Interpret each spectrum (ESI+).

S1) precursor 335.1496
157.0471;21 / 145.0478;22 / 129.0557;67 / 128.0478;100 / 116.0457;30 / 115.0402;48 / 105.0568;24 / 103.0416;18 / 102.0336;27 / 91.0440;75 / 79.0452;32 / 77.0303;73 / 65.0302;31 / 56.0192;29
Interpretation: Best ion formula, uncertain: C18H23O6+. This scan alone may not settle the call. Some main peaks are unassigned, so the spectrum may be mixed. tR 1.5 min.

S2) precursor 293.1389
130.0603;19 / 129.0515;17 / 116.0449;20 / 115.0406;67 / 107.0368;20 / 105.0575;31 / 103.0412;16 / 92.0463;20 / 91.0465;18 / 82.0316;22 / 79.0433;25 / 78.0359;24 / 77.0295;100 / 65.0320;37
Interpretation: Best ion formula, uncertain: C16H21O5+. This scan alone may not settle the call. Some main peaks are unassigned, so the spectrum may be mixed. tR 1.5 min.

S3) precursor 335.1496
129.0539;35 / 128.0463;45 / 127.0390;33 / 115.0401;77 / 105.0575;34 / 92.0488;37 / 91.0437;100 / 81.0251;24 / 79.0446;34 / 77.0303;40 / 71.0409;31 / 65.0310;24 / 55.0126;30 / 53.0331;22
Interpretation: Best ion formula, uncertain: C18H23O6+. This scan alone may not settle the call. Some main peaks are unassigned, so the spectrum may be mixed. tR 1.5 min.

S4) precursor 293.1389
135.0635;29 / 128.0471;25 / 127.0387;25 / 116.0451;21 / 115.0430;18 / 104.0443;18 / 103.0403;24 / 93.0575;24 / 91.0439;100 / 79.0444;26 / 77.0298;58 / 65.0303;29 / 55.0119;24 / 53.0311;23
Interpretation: Best ion formula, uncertain: C16H21O5+. This scan alone may not settle the call. Some main peaks are unassigned, so the spectrum may be mixed. tR 1.5 min.

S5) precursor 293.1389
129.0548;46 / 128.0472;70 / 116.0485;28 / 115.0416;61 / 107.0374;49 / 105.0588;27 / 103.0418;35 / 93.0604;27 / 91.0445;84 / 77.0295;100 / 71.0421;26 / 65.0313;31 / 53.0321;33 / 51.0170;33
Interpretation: Best ion formula, uncertain: C16H21O5+. This scan alone may not settle the call. Some main peaks are unassigned, so the spectrum may be mixed. tR 1.6 min.

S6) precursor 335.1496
157.0649;28 [C11H9O+] / 130.0738;33 / 129.0695;43 [C10H9+] / 128.0613;80 / 121.0634;32 [C8H9O+] / 116.0617;78 / 115.0527;66 [C9H7+] / 105.0679;38 [C8H9+] / 103.0549;39 [C8H7+] / 91.0542;100 [C7H7+] / 79.0553;35 [C6H7+] / 78.0459;39 / 77.0392;55 [C6H5+] / 65.0396;31 [C5H5+]
Interpretation: C18H23O6+; most likely C18H22O6 as [M+H]+. No structure assigned. This scan alone may not settle the call. (p = 0.71). tR 1.6 min.

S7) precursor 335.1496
157.0635;18 [C11H9O+] / 152.0607;18 / 129.0709;58 [C10H9+] / 128.0613;36 / 127.0531;57 [C10H7+] / 115.0538;42 [C9H7+] / 105.0699;34 [C8H9+] / 103.0527;23 [C8H7+] / 91.0536;100 [C7H7+] / 81.0690;16 [C6H9+] / 79.0544;44 [C6H7+] / 77.0376;67 [C6H5+] / 65.0383;35 [C5H5+] / 59.0482;24 [C3H7O+]
Interpretation: C18H23O6+; most likely C18H22O6 as [M+H]+. No structure assigned. This scan alone may not settle the call. (p = 0.73). tR 1.6 min.

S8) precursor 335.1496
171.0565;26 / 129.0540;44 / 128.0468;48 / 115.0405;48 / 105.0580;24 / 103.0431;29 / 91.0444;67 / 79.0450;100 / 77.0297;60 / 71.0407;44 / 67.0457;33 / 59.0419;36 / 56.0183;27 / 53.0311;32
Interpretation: Best ion formula, uncertain: C18H23O6+. This scan alone may not settle the call. Some main peaks are unassigned, so the spectrum may be mixed. tR 1.6 min.

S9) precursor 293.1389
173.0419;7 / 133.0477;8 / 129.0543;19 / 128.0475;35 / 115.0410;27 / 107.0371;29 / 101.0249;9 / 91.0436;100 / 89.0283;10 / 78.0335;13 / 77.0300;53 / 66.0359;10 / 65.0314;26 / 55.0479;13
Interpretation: Best ion formula, uncertain: C16H21O5+. This scan alone may not settle the call. Some main peaks are unassigned, so the spectrum may be mixed. tR 1.6 min.

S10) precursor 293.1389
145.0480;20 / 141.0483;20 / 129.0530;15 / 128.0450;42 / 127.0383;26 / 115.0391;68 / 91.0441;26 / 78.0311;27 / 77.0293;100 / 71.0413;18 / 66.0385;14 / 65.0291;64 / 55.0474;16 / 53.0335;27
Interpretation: Best ion formula, uncertain: C16H21O5+. This scan alone may not settle the call. Some main peaks are unassigned, so the spectrum may be mixed. tR 1.6 min.

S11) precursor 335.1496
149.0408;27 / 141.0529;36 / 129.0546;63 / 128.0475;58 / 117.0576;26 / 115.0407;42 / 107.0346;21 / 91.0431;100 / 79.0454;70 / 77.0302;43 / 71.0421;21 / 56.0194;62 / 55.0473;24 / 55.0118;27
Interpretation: Best ion formula, uncertain: C18H23O6+. This scan alone may not settle the call. Some main peaks are unassigned, so the spectrum may be mixed. tR 1.6 min.

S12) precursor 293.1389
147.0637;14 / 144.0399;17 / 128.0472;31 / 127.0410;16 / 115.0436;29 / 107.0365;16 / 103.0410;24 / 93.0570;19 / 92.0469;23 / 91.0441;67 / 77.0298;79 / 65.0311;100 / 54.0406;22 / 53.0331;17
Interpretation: Best ion formula, uncertain: C16H21O5+. This scan alone may not settle the call. Some main peaks are unassigned, so the spectrum may be mixed. tR 1.6 min.

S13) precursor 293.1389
149.0566;23 / 132.0528;23 / 129.0662;27 / 128.0616;35 / 127.0517;30 / 117.0698;21 [C9H9+] / 116.0609;29 / 115.0535;70 [C9H7+] / 103.0552;27 [C8H7+] / 91.0539;75 [C7H7+] / 81.0350;25 / 77.0389;100 [C6H5+] / 65.0376;59 [C5H5+] / 51.0227;31 [C4H3+]
Interpretation: Best ion formula, uncertain: C16H21O5+. This scan alone may not settle the call. (p = 0.79). tR 1.6 min.

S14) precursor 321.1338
165.0677;26 [C13H9+] / 129.0702;39 [C10H9+] / 128.0715;28 / 128.0612;39 / 127.0545;29 [C10H7+] / 117.0692;33 [C9H9+] / 116.0592;34 / 105.0697;48 [C8H9+] / 91.0544;100 [C7H7+] / 79.0547;56 [C6H7+] / 77.0381;99 [C6H5+] / 67.0542;38 [C5H7+] / 65.0384;50 [C5H5+] / 53.0392;26 [C4H5+]
Interpretation: Best ion formula, uncertain: C17H21O6+. This scan alone may not settle the call. (p = 0.75). tR 1.6 min.

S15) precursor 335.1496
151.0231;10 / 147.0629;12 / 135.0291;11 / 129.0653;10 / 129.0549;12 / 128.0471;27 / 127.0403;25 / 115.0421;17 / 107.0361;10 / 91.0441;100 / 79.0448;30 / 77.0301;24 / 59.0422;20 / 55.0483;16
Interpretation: Best ion formula, uncertain: C18H23O6+. This scan alone may not settle the call. Some main peaks are unassigned, so the spectrum may be mixed. tR 1.6 min.

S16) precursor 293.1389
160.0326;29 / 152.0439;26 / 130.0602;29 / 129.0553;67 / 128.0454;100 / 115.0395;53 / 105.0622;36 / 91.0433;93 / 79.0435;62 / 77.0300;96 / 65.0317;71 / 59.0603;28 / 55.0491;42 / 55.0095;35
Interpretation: Best ion formula, uncertain: C16H21O5+. This scan alone may not settle the call. Some main peaks are unassigned, so the spectrum may be mixed. tR 1.6 min.

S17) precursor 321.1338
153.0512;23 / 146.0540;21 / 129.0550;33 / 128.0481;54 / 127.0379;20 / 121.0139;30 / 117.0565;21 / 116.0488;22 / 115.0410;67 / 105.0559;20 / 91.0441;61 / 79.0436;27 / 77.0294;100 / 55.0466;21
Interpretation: Best ion formula, uncertain: C17H21O6+. This scan alone may not settle the call. Some main peaks are unassigned, so the spectrum may be mixed. tR 1.6 min.

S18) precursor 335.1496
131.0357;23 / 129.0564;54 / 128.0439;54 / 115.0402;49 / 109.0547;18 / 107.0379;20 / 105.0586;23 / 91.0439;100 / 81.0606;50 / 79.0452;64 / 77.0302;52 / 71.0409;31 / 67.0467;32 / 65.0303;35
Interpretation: Best ion formula, uncertain: C18H23O6+. This scan alone may not settle the call. Some main peaks are unassigned, so the spectrum may be mixed. tR 1.6 min.

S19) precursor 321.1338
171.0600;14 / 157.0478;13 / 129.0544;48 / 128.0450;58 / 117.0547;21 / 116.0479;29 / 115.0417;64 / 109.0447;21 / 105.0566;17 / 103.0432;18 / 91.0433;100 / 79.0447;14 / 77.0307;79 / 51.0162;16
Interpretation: Best ion formula, uncertain: C17H21O6+. This scan alone may not settle the call. Some main peaks are unassigned, so the spectrum may be mixed. tR 1.6 min.

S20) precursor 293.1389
156.0560;25 / 144.0594;15 / 128.0619;44 / 127.0549;25 [C10H7+] / 117.0702;29 [C9H9+] / 115.0546;43 [C9H7+] / 105.0658;18 / 91.0548;92 [C7H7+] / 79.0549;39 [C6H7+] / 78.0467;26 / 77.0385;100 [C6H5+] / 65.0387;52 [C5H5+] / 55.0181;19 [C3H3O+] / 51.0223;32 [C4H3+]
Interpretation: Best ion formula, uncertain: C16H21O5+. This scan alone may not settle the call. (p = 0.75). tR 1.6 min.

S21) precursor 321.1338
167.0733;16 / 157.0621;15 / 130.0654;23 / 129.0712;35 / 128.0638;42 / 116.0643;16 / 115.0547;90 [C9H7+] / 105.0700;27 [C8H9+] / 103.0534;34 [C8H7+] / 92.0568;16 / 91.0543;100 [C7H7+] / 79.0544;23 [C6H7+] / 77.0397;64 [C6H5+] / 67.0528;24 [C5H7+]
Interpretation: C17H21O6+; most likely C17H20O6 as [M+H]+. No structure assigned. This scan alone may not settle the call. (p = 0.70). tR 1.6 min.

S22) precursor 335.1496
147.0777;29 / 141.0680;38 [C11H9+] / 129.0709;59 [C10H9+] / 128.0627;79 / 117.0686;62 [C9H9+] / 115.0540;65 [C9H7+] / 105.0699;63 [C8H9+] / 91.0528;100 [C7H7+] / 79.0529;28 [C6H7+] / 77.0381;91 [C6H5+] / 71.0500;37 [C4H7O+] / 69.0330;31 [C4H5O+] / 67.0170;45 [C4H3O+] / 59.0489;29 [C3H7O+]
Interpretation: C18H23O6+; most likely C18H22O6 as [M+H]+. No structure assigned. This scan alone may not settle the call. (p = 0.74). tR 1.6 min.

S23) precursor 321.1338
131.0486;22 [C9H7O+] / 130.0738;27 / 129.0677;28 / 128.0642;71 / 127.0551;38 [C10H7+] / 121.0618;18 / 117.0671;39 / 115.0535;94 [C9H7+] / 105.0670;24 / 95.0493;22 [C6H7O+] / 91.0535;100 [C7H7+] / 79.0547;34 [C6H7+] / 77.0386;44 [C6H5+] / 65.0357;20
Interpretation: C17H21O6+; most likely C17H20O6 as [M+H]+. No structure assigned. This scan alone may not settle the call. (p = 0.71). tR 1.6 min.

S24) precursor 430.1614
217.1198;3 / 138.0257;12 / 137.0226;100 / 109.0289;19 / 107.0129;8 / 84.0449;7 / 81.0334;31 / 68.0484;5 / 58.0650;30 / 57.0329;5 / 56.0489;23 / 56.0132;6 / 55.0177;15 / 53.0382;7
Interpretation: Fragments with one fitting formula: 84.0449 C4H6NO+, 58.0650 C3H8N+, 57.0329 C3H5O+, 56.0489 C3H6N+, 56.0132 C2H2NO+, 55.0177 C3H3O+. tR 1.7 min.

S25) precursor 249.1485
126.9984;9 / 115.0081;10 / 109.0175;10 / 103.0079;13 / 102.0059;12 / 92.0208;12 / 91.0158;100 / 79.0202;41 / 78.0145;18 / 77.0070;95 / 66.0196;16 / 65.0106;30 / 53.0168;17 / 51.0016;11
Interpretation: The ion is C15H21O3+. This scan alone may not settle the call. Some main peaks are unassigned, so the spectrum may be mixed. tR 1.7 min.

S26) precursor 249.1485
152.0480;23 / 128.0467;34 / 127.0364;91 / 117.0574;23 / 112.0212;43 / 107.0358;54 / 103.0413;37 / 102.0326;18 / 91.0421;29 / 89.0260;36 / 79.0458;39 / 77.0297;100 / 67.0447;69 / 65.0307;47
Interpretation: The ion is C15H21O3+. This scan alone may not settle the call. Some main peaks are unassigned, so the spectrum may be mixed. tR 1.7 min.

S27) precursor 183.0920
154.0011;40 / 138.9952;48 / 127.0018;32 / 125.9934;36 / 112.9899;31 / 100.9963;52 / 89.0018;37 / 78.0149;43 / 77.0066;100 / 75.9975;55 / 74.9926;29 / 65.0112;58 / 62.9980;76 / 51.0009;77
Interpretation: The ion is C12H11N2+. This scan alone may not settle the call. Some main peaks are unassigned, so the spectrum may be mixed. tR 1.7 min.

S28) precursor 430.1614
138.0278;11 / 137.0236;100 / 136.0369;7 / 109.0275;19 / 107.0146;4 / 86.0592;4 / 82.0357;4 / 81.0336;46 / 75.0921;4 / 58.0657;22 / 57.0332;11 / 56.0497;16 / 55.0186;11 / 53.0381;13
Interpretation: Fragments with one fitting formula: 58.0657 C3H8N+, 57.0332 C3H5O+, 56.0497 C3H6N+, 55.0186 C3H3O+. tR 1.7 min.

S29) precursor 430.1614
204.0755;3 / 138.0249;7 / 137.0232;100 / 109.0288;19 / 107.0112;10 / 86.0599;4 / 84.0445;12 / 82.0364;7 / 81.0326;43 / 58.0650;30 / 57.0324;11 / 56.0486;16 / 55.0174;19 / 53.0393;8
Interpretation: Fragments with one fitting formula: 84.0445 C4H6NO+, 58.0650 C3H8N+, 57.0324 C3H5O+, 56.0486 C3H6N+, 55.0174 C3H3O+, 53.0393 C4H5+. tR 1.7 min.

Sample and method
Species: Antarctic bacteria
Acquired on: Agilent QTOF
Study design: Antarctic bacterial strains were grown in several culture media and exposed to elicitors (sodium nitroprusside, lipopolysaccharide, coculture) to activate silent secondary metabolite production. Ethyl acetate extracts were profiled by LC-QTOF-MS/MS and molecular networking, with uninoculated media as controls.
Medium: ES
Treatment: lipopolysaccharide (LPS)
Study: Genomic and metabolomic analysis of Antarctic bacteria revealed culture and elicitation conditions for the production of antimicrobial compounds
Keywords: Metabolome, Antarctic, Bacteria
